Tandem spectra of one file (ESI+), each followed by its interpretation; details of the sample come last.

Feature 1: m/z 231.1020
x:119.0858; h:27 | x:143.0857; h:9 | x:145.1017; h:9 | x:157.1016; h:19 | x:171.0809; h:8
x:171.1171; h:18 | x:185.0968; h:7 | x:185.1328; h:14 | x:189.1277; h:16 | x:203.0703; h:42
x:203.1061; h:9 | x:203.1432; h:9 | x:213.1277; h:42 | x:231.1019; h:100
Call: Ion formula probably C14H15O3+. tR 9.1 min.
Peak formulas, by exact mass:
119.0858 = C9H11+
143.0857 = C11H11+ (C3H4O3 lost)
157.1016 = C12H13+ (C2H2O3 lost)
171.0809 = C12H11O+ (C2H4O2 lost)
185.0968 = C13H13O+ (CH2O2 lost)
203.0703 = C12H11O3+ (C2H4 lost)
203.1061 = C13H15O2+ (CO lost)
231.1019 = C14H15O3+ (precursor)

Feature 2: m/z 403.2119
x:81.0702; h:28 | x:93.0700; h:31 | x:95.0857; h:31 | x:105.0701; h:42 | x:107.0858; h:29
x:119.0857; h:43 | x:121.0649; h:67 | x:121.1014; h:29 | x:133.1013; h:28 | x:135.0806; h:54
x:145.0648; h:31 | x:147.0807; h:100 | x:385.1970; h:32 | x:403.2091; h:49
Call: Likely formula C23H30O6 ([M+H]+, ion C23H31O6+). tR 9.4 min.
Peak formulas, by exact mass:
81.0702 = C6H9+
93.0700 = C7H9+
95.0857 = C7H11+
105.0701 = C8H9+
107.0858 = C8H11+
119.0857 = C9H11+
121.0649 = C8H9O+
145.0648 = C10H9O+
147.0807 = C10H11O+
403.2091 = C23H31O6+ (precursor)

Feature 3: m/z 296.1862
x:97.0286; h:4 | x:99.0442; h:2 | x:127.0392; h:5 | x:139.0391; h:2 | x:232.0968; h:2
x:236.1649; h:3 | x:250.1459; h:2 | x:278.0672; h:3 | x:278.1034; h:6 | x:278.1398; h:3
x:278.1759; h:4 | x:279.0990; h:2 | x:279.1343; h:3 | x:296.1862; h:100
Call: The ion is C16H26NO4+. tR 0.7 min.
Peak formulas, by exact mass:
97.0286 = C5H5O2+
99.0442 = C5H7O2+
127.0392 = C6H7O3+
139.0391 = C7H7O3+
236.1649 = C14H22NO2+ (C2H4O2 lost)
278.1759 = C16H24NO3+ (H2O lost)
296.1862 = C16H26NO4+ (precursor)

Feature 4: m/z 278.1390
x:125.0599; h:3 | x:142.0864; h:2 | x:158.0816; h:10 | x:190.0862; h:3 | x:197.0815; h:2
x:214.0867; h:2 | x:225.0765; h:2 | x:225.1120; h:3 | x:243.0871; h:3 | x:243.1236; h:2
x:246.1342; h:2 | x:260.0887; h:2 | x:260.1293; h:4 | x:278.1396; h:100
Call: The ion is C15H20NO4+. This scan alone may not settle the call. tR 2.3 min.
Peak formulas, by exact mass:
125.0599 = C7H9O2+
142.0864 = C7H12NO2+
158.0816 = C7H12NO3+
190.0862 = C11H12NO2+ (C4H8O2 lost)
197.0815 = C10H13O4+ (C5H7N lost)
214.0867 = C13H12NO2+ (C2H8O2 lost)
225.1120 = C12H17O4+ (C3H3N lost)
260.1293 = C15H18NO3+ (H2O lost)
278.1396 = C15H20NO4+ (precursor)

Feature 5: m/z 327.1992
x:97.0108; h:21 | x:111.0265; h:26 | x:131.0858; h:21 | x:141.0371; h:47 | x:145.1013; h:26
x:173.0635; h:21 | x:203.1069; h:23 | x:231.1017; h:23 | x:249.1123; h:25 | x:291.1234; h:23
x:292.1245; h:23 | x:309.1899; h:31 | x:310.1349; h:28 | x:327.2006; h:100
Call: The ion is C18H31O3S+. This scan alone may not settle the call. tR 5.0 min.
Peak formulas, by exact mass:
97.0108 = C5H5S+
111.0265 = C6H7S+
131.0858 = C10H11+
141.0371 = C7H9OS+
173.0635 = C8H13O2S+
327.2006 = C18H31O3S+ (precursor)

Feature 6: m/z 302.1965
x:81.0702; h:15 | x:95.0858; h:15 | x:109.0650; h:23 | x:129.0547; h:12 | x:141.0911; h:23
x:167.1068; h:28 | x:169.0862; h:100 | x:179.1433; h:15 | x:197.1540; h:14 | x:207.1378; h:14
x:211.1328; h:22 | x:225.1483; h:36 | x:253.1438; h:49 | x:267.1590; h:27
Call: Likely formula C15H24O5 ([M+NH4]+, ion C15H28NO5+). tR 9.9 min.
Peak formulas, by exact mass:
81.0702 = C6H9+
95.0858 = C7H11+
109.0650 = C7H9O+
129.0547 = C6H9O3+
141.0911 = C8H13O2+
167.1068 = C10H15O2+
169.0862 = C9H13O3+
179.1433 = C12H19O+
197.1540 = C12H21O2+
207.1378 = C13H19O2+ (C2H9NO3 lost)
211.1328 = C12H19O3+ (C3H9NO2 lost)
225.1483 = C13H21O3+ (C2H7NO2 lost)
253.1438 = C14H21O4+ (CH7NO lost)
267.1590 = C15H23O4+ (H2O + NH3 lost)

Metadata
Source given for the study: Ocean Environmental Samples
Mass spectrometer: Q Exactive
Method: Q Exactive
Dataset: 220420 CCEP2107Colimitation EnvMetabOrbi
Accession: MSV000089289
